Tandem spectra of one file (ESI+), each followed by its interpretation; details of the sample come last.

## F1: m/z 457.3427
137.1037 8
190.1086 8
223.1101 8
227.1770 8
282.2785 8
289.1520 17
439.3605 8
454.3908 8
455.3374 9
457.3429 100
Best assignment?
Tentative composition C28H45N2O3+. This scan alone may not settle the call. RT = 8.8 min

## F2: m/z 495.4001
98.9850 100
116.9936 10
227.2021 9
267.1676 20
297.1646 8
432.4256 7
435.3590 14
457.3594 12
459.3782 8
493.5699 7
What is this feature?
Tentative composition C26H57NO5P+. The selected precursor is its M+1 isotope peak. RT = 8.8 min

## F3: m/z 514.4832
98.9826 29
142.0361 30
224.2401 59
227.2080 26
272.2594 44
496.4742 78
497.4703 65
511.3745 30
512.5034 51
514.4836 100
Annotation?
Fragment formulas: 496.4742 C31H62NO3+, 272.2594 C16H34NO2+. C31H64NO4+; most likely C31H63NO4 as [M+H]+. No structure assigned. Some main peaks are unassigned, so the spectrum may be mixed. RT = 8.8 min

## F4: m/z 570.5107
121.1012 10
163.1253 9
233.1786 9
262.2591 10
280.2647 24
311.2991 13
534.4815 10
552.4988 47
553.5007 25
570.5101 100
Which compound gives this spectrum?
A weak lead: Cer 34:1;O4, C34H67NO5, [M+H]+. RT = 8.9 min

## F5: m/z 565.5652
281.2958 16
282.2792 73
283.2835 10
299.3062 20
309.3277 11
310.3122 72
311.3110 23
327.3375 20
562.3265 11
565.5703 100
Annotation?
Unassigned. RT = 8.9 min

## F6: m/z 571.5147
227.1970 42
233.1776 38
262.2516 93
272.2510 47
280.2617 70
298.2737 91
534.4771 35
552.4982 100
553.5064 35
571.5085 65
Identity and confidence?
No confident match or formula. RT = 8.9 min

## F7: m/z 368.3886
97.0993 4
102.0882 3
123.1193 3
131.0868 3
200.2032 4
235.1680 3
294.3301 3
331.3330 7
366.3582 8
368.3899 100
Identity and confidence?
The ion is C24H50NO+. This scan alone may not settle the call. RT = 8.9 min

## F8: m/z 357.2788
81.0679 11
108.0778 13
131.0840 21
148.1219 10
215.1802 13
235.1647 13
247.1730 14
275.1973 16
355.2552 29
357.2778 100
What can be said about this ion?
The ion is C24H37O2+. This scan alone may not settle the call. RT = 8.9 min

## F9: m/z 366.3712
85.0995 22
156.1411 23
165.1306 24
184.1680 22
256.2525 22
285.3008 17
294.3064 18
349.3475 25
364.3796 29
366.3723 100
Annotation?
Tentative composition C24H48NO+. This scan alone may not settle the call. RT = 8.9 min

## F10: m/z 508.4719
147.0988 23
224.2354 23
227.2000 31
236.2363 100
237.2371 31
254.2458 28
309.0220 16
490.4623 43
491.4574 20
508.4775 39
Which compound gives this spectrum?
Main product ions: 490.4623 C32H60NO2+, 254.2458 C16H32NO+, 236.2363 C16H30N+, 227.2000 C14H27O2+. Probably Cer 32:2;O2, C32H61NO3, as [M+H]+. RT = 9.0 min

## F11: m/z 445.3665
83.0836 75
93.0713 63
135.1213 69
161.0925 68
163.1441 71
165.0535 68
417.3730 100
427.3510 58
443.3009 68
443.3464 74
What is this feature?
Fragments: 417.3730 C28H49O2+, 165.0535 C9H9O3+. Tentative composition C29H49O3+. RT = 9.0 min

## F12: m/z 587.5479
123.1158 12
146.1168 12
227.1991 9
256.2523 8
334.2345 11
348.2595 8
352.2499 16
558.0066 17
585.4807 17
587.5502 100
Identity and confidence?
Tentative composition C36H72N2NaO2+. This ion alone may not settle the call. RT = 9.0 min

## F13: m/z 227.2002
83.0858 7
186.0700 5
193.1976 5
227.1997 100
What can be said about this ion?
C14H27O2+; most likely C14H26O2 as [M+H]+. No structure assigned. RT = 9.0 min

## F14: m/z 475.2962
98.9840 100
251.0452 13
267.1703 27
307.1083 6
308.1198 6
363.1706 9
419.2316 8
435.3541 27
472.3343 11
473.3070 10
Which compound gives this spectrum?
Tentative composition C28H44O4P+. This scan alone may not settle the call. RT = 9.1 min

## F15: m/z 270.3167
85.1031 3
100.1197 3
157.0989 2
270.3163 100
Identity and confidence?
Tentative composition C18H40N+. RT = 9.1 min

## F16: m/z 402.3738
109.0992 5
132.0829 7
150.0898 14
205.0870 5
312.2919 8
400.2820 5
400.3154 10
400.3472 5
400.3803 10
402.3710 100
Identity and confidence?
Tentative composition C27H48NO+. This scan alone may not settle the call. RT = 9.1 min

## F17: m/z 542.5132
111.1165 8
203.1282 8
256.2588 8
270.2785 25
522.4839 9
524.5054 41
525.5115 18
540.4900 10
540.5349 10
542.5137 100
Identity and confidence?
Fragment formulas: 524.5054 C33H66NO3+, 270.2785 C17H36NO+, 203.1282 C10H19O4+, 111.1165 C8H15+. C33H68NO4+; most likely C33H67NO4 as [M+H]+. No structure assigned. RT = 9.1 min

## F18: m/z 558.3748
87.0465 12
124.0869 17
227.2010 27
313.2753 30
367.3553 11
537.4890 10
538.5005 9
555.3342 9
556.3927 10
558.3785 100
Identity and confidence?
No annotation. RT = 9.2 min

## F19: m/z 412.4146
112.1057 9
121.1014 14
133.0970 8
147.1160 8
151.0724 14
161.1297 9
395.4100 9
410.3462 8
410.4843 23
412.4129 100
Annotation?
Tentative composition C26H54NO2+. This scan alone may not settle the call. RT = 9.2 min

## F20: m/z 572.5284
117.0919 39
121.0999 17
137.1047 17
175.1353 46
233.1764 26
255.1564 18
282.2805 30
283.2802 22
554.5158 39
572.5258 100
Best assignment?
Tentative composition C34H70NO5+. This scan alone may not settle the call. RT = 9.2 min

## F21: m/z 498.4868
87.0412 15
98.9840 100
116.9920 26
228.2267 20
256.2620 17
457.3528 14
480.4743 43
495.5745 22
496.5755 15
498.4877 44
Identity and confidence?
Peaks explained: 480.4743 C31H62NO2+, 256.2620 C16H34NO+. Tentative composition C31H64NO3+. Some main peaks are unassigned, so the spectrum may be mixed. RT = 9.2 min

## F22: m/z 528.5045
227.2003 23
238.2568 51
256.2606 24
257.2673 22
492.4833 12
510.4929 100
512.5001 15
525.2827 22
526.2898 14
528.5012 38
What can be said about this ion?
Precursor loses H2O to 510.4929, 2 H2O to 492.4833. RT = 9.2 min

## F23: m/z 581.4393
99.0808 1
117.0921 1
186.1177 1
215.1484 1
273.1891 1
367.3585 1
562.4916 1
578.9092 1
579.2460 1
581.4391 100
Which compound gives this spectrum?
Tentative composition C32H62NaO7+. This ion alone may not settle the call. RT = 9.2 min

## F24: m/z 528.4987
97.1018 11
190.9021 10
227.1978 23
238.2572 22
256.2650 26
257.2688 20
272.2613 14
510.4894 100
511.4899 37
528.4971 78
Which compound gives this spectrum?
Main product ions: 510.4894 C32H64NO3+, 97.1018 C7H13+. Probably Cer 32:0;O3, C32H65NO4, as [M+H]+. RT = 9.2 min

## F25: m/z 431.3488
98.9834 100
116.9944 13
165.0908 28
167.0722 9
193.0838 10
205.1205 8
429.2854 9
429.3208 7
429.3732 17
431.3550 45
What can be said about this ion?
Tentative composition C28H47O3+. This scan alone may not settle the call. Some main peaks are unassigned, so the spectrum may be mixed. RT = 9.2 min

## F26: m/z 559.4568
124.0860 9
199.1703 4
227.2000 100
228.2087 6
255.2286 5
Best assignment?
The ion is C32H63O7+. This scan alone may not settle the call. RT = 9.2 min

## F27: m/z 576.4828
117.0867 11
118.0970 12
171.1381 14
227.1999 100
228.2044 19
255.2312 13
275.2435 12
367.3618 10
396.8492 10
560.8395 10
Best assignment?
C32H66NO7+; most likely C32H62O7 as [M+NH4]+. No structure assigned. This scan alone may not settle the call. RT = 9.2 min.
Structure candidates for C32H62O7 [M+NH4]+, most likely first: 24% CCCCCCCCCCCC(=O)OCCOCCOCCOCCOC(=O)CCCCCCCCCCC | 76% none of these

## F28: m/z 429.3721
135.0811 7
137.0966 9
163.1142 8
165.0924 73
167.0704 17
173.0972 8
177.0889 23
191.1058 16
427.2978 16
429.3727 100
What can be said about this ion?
Fragment formulas: 191.1058 C12H15O2+, 137.0966 C9H13O+, 135.0811 C9H11O+. The ion is C29H49O2+. RT = 9.3 min

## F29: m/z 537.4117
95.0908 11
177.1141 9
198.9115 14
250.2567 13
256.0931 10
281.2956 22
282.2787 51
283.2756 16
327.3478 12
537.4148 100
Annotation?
Tentative composition C30H58NaO6+. This ion alone may not settle the call. RT = 9.3 min

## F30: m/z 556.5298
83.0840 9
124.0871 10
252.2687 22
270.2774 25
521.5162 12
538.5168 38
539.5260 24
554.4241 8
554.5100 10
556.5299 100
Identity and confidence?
Fragment formulas: 538.5168 C34H68NO3+, 270.2774 C17H36NO+, 252.2687 C17H34N+. C34H70NO4+; most likely C34H69NO4 as [M+H]+. No structure assigned. Class: Sphingolipids. RT = 9.3 min

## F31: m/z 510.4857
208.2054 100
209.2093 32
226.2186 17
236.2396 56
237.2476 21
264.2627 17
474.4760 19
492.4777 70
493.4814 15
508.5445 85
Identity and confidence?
Main product ions: 492.4777 C32H62NO2+, 208.2054 C14H26N+. C32H64NO3+; most likely C32H63NO3 as [M+H]+. No structure assigned. RT = 9.3 min

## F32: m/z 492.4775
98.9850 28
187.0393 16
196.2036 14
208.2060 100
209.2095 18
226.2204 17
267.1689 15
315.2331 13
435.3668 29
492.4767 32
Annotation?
The ion is C32H62NO2+. Possibly formed in the source. RT = 9.3 min

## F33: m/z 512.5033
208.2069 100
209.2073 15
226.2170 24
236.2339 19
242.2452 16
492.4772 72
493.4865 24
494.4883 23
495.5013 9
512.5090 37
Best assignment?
Tentative composition C32H66NO3+. RT = 9.4 min

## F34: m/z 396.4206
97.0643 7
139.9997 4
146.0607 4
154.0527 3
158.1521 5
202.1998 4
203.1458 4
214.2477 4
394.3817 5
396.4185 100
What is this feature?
Tentative composition C26H54NO+. This scan alone may not settle the call. RT = 9.4 min

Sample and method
Sample origin: Homo sapiens
Acquired on: maXis impact HD
Sample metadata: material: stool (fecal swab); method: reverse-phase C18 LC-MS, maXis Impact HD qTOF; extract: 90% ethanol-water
Data set: American Gut Phase 1 - Metabolomics
MassIVE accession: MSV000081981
